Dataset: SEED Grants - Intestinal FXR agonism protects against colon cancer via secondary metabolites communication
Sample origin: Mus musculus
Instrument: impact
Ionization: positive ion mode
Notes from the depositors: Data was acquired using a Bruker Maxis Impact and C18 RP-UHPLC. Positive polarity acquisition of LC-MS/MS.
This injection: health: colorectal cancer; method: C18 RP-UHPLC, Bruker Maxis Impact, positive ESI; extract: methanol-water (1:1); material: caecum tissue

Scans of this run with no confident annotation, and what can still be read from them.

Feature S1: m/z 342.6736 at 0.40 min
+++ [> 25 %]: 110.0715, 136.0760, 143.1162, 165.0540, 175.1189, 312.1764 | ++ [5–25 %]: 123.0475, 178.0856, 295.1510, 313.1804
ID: By mass alone: 136.0760 C8H10NO+. No formula scored well. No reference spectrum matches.

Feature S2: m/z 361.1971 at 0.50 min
+++ [> 25 %]: 159.0905 [C10H11N2+], 175.1176 [C6H15N4O2+], 299.1492 [C16H19N4O2+], 361.1978 [C17H25N6O3+ precursor] | ++ [5–25 %]: 132.0818, 158.0887, 170.0595 [C11H8NO+], 198.0856, 327.1450, 344.1694 [C17H22N5O3+]
ID: Likely tryptophylarginine, NC(N)=NCCCC(NC(=O)C(N)Cc1c[nH]c2ccccc12)C(=O)O or a close isomer (C17H24N6O3, [M+H]+). Likely class: Carboxylic acids and derivatives.
Structure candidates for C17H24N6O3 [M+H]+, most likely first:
  tryptophylarginine, NC(N)=NCCCC(NC(=O)C(N)Cc1c[nH]c2ccccc12)C(=O)O: 72%
  N=C(N)NCCCC(N)C(=O)NC(Cc1c[nH]c2ccccc12)C(=O)O: 4%
  none of these: 24%

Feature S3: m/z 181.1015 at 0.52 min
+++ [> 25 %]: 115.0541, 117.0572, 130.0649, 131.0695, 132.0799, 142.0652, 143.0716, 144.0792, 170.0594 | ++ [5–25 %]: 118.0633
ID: By mass alone: 115.0541 C9H7+. No formula scored well. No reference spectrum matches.

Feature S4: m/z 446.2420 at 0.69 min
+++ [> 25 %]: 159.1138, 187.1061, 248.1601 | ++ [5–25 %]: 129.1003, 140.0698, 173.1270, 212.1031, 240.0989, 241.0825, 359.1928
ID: No formula scored well. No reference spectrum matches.

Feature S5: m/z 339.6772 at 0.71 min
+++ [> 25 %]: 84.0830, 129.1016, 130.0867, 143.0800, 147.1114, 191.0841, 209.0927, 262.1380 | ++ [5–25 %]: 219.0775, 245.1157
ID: By mass alone: 130.0867 C6H12NO2+. No formula scored well. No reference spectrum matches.

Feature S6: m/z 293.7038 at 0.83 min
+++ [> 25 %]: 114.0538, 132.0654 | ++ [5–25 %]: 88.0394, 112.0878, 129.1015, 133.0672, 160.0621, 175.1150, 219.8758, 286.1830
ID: By mass alone: 88.0394 C3H6NO2+. No formula scored well. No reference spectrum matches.

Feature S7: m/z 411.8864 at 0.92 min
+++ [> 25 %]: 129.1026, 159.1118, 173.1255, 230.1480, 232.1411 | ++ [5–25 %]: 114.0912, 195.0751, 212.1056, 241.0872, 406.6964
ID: By mass alone: 129.1026 C6H13N2O+. No formula scored well. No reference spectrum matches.

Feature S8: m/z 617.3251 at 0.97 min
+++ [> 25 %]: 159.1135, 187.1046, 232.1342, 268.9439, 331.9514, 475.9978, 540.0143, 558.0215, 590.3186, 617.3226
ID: No formula scored well. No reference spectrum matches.

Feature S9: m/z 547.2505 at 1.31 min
+++ [> 25 %]: 110.0717 [C5H8N3+], 166.0581, 228.1109, 253.0882, 273.1351, 284.1003, 301.1290, 384.1882 | ++ [5–25 %]: 181.1048, 302.1326
ID: Likely formula C25H34N6O8 ([M+H]+, ion C25H35N6O8+). Likely class: Polypeptides.
Structure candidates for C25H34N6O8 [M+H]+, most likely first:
  CC(C)CC(NC(=O)C(CC(=O)O)NC(=O)C(Cc1cnc[nH]1)NC(=O)C(N)Cc1ccc(O)cc1)C(=O)O (in silico): 8%
  CCC(C)C(NC(=O)C(CC(=O)O)NC(=O)C(Cc1cnc[nH]1)NC(=O)C(N)Cc1ccc(O)cc1)C(=O)O (in silico): 6%
  none of these: 86%

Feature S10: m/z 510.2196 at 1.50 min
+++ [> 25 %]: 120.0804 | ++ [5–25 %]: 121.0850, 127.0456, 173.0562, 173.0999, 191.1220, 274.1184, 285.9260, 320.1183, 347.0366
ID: By mass alone: 120.0804 C8H10N+. No formula scored well. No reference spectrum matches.

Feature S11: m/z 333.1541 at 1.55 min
+++ [> 25 %]: 105.0344 [C7H5O+], 146.0585, 149.0600 [C9H9O2+], 159.0896, 188.0679 [C9H8N4O+•] | ++ [5–25 %]: 84.0444 [C4H6NO+], 130.0640 [C9H8N+], 170.0568, 315.1409, 331.2114
ID: Ion formula probably C16H21N4O4+. Likely class: Carboxylic acids and derivatives.
Structure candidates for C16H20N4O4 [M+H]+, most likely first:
  NC(=O)C(N)CCC(=O)NC(Cc1c[nH]c2ccccc12)C(=O)O: 23%
  Glutaminyl-tryptophan, NC(=O)CCC(N)C(=O)NC(Cc1c[nH]c2ccccc12)C(=O)O: 8%
  CC(N)C(=O)NCC(=O)NC(Cc1c[nH]c2ccccc12)C(=O)O: 3%
  none of these: 66%

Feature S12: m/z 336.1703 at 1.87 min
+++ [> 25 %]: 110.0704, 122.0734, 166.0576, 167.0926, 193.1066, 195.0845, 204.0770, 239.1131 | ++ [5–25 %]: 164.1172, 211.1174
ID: By mass alone: 110.0704 C5H8N3+. No formula scored well. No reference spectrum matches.

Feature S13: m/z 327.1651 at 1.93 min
+++ [> 25 %]: 110.0716 [C5H8N3+], 228.1109 [C13H14N3O+] | ++ [5–25 %]: 136.0765 [C8H10NO+], 166.0590, 181.1093 [C10H15NO2+•], 253.0924 [C10H13N4O4+], 273.1349 [C14H17N4O2+], 284.1012, 285.1066, 301.1302
ID: Ion formula probably C14H23N4O5+.

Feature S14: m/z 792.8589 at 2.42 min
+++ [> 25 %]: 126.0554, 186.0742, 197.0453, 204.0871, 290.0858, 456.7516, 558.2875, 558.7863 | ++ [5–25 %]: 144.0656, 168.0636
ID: By mass alone: 144.0656 C6H10NO3+, 126.0554 C6H8NO2+. No formula scored well. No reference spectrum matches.

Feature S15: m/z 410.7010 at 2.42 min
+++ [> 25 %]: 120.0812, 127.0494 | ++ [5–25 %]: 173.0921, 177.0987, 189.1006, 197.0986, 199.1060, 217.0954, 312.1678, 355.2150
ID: By mass alone: 127.0494 C5H7N2O2+, 120.0812 C8H10N+. No formula scored well. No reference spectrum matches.

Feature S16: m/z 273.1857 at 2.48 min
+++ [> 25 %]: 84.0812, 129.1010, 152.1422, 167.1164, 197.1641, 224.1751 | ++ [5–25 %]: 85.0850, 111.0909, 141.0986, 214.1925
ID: By mass alone: 84.0812 C5H10N+. No formula scored well. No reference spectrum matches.

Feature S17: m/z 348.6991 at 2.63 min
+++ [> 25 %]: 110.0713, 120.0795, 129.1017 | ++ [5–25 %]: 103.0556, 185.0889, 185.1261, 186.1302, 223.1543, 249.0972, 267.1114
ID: No formula scored well. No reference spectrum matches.

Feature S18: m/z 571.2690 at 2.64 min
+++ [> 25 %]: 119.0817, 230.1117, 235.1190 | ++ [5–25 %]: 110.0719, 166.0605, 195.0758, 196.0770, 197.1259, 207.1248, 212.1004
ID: No formula scored well. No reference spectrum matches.

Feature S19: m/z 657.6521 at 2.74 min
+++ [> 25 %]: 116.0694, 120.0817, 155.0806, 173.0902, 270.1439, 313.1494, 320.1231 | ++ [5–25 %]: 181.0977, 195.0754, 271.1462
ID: By mass alone: 116.0694 C5H10NO2+. No formula scored well. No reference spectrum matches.

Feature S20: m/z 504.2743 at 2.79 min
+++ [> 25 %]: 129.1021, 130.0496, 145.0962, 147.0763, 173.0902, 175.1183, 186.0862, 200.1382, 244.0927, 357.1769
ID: By mass alone: 145.0962 C6H13N2O2+, 130.0496 C5H8NO3+. No formula scored well. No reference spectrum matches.

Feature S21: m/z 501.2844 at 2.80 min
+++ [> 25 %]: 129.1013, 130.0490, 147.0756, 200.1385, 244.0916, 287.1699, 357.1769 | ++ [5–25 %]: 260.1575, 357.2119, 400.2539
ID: By mass alone: 147.0756 C5H11N2O3+, 130.0490 C5H8NO3+. No formula scored well. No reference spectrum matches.

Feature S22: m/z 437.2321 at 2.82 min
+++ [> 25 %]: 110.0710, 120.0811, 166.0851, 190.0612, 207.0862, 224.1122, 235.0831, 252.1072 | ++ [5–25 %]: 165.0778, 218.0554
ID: By mass alone: 120.0811 C8H10N+. No formula scored well. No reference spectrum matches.

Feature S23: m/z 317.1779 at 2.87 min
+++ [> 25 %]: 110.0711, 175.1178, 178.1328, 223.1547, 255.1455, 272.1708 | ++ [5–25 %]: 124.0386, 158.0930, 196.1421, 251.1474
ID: No formula scored well. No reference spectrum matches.

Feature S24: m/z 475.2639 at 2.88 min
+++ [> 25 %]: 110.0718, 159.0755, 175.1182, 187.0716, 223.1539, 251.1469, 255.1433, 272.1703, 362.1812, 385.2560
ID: By mass alone: 159.0755 C6H11N2O3+. No formula scored well. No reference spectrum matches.

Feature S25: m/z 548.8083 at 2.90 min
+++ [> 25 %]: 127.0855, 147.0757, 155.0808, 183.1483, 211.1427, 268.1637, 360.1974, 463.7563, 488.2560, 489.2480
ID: By mass alone: 147.0757 C5H11N2O3+. No formula scored well. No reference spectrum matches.

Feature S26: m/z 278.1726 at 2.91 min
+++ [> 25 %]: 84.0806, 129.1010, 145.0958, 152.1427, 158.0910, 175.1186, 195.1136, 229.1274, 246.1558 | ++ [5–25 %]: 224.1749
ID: By mass alone: 152.1427 C10H18N+, 84.0806 C5H10N+. No formula scored well. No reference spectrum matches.

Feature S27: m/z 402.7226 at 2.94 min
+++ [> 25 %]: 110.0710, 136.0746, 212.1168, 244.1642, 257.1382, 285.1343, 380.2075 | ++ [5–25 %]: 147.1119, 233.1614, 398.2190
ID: By mass alone: 147.1119 C6H15N2O2+. No formula scored well. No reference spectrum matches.

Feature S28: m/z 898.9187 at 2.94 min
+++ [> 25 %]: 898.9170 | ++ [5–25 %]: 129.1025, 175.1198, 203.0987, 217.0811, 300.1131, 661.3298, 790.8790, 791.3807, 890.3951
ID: By mass alone: 129.1025 C6H13N2O+. No formula scored well. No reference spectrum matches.

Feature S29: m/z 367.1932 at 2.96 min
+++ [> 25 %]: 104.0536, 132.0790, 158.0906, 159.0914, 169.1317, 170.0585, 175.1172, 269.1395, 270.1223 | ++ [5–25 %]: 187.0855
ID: No formula scored well. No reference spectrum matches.

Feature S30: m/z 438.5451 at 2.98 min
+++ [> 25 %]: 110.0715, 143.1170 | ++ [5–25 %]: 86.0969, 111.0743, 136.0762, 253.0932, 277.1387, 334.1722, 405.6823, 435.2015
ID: By mass alone: 136.0762 C8H10NO+, 86.0969 C5H12N+. No formula scored well. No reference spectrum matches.

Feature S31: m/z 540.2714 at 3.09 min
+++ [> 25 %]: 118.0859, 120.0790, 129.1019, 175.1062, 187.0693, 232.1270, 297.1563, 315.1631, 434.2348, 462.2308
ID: By mass alone: 118.0859 C5H12NO2+. No formula scored well. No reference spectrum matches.

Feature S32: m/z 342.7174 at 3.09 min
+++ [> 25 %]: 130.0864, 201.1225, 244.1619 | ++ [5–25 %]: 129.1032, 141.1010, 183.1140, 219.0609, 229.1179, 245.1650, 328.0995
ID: By mass alone: 130.0864 C6H12NO2+. No formula scored well. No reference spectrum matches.

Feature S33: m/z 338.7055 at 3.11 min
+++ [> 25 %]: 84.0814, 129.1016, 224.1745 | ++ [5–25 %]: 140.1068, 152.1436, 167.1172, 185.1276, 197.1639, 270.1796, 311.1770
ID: By mass alone: 84.0814 C5H10N+. No formula scored well. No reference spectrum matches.

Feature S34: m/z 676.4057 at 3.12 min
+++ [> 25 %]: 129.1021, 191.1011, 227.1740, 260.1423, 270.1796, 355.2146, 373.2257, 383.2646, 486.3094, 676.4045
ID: No formula scored well. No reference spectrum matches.
